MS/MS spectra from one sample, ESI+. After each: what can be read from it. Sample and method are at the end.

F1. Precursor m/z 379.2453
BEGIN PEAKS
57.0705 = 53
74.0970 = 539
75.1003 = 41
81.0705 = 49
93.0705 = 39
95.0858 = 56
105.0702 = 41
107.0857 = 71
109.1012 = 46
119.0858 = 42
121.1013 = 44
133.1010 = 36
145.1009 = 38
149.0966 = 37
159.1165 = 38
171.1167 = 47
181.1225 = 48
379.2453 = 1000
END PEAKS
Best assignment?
Tentative composition C20H36NaO5+. This ion alone may not settle the call. Retention time: 357 s.

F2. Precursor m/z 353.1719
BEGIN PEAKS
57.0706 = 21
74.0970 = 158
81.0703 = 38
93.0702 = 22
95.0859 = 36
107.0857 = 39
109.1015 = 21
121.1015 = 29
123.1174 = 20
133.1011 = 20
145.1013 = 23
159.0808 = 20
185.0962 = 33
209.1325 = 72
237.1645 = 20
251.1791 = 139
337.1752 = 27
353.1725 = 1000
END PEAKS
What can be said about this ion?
C20H26NaO4+; most likely C20H26O4 as [M+Na]+. No structure assigned. Retention time: 359 s.
Peaks:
- 57.0706 C4H9+
- 81.0703 C6H9+
- 93.0702 C7H9+
- 95.0859 C7H11+
- 107.0857 C8H11+
- 109.1015 C8H13+
- 159.0808 C11H11O+
- 185.0962 C13H13O+
- 209.1325 C16H17+
- 237.1645 C18H21+
- 251.1791 C19H23+
- 353.1725 C20H26NaO4+ (precursor)

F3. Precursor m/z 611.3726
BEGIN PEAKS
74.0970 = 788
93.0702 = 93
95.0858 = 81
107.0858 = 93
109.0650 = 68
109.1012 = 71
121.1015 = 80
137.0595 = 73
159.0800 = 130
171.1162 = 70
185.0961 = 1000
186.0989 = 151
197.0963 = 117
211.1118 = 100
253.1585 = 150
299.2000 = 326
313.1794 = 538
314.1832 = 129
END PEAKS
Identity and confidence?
By mass alone: 109.1012 C8H13+, 109.0650 C7H9O+, 107.0858 C8H11+, 95.0858 C7H11+, 93.0702 C7H9+. Retention time: 359 s.

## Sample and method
Source given for the study: environmental samples
Mass spectrometer: Q Exactive HF
Study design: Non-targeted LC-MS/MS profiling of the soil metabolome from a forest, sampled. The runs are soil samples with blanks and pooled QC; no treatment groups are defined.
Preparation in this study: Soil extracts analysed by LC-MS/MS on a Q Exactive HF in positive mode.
Setting: forest
Method: positive mode LC-MS/MS, Q Exactive HF
Material: forest soil
Data set: Tuebingen Forest Soil Meta-Metabolome
Tags: Soil, Meta-Metabolome
MassIVE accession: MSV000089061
